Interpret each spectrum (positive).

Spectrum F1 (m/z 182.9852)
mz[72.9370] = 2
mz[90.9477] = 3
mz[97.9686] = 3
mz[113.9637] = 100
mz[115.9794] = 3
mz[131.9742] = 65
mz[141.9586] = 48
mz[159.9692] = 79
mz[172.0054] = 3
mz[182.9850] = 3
Reads as inorganic or metal-containing ion. Confidence 0.80. tR 0.1 min.

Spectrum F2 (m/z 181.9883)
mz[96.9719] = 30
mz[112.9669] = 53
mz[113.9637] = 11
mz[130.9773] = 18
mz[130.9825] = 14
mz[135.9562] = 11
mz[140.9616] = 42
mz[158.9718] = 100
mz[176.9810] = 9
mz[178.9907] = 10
Reads as inorganic or metal-containing ion. Confidence 0.80. tR 0.2 min.

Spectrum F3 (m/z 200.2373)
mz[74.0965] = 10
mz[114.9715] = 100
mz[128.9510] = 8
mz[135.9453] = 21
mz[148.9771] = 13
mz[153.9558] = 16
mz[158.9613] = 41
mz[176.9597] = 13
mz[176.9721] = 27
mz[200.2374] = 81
Tentative composition C13H30N+. This spectrum alone may not be enough to confirm it. Much of the strong signal is not assigned to this ion. tR 0.2 min.

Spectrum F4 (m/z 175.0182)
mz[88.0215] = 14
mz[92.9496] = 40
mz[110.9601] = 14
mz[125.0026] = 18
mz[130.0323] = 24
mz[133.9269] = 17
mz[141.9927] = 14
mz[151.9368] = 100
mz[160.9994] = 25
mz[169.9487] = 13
No formula scored well. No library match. tR 0.4 min.

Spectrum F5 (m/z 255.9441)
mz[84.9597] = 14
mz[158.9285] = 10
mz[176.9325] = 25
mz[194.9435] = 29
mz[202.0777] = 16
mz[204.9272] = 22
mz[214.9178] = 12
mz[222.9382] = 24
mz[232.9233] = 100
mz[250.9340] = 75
Reads as inorganic or metal-containing ion. Confidence 0.80. tR 0.5 min.

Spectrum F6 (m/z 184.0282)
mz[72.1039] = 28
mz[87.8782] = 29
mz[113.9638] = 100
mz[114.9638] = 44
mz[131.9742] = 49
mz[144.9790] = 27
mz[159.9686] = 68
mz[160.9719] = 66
Reads as inorganic or metal-containing ion. Confidence 0.65. tR 0.5 min.

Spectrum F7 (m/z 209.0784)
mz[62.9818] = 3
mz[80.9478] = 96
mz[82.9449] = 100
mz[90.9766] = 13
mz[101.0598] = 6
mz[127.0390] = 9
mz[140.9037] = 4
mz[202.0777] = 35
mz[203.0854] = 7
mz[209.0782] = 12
Small ions: 127.0390 C6H7O3+, 101.0598 C5H9O2+. No formula scored well. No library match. tR 0.5 min.

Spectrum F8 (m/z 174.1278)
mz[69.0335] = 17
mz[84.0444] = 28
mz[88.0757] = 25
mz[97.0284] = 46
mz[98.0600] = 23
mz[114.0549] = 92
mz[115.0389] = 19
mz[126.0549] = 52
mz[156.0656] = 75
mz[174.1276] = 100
Tentative composition C12H16N+. Much of the strong signal is not assigned to this ion. tR 0.6 min.

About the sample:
Listed for the study as a whole: Synechococcus, environmental samples
Mass spectrometer: Orbitrap Exploris 480
Material: DOM extract with high algal extract (45 ug)
Method: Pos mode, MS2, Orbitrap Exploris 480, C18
Study: DOM Interlab Ring Trial LCMS - Lab 26
MassIVE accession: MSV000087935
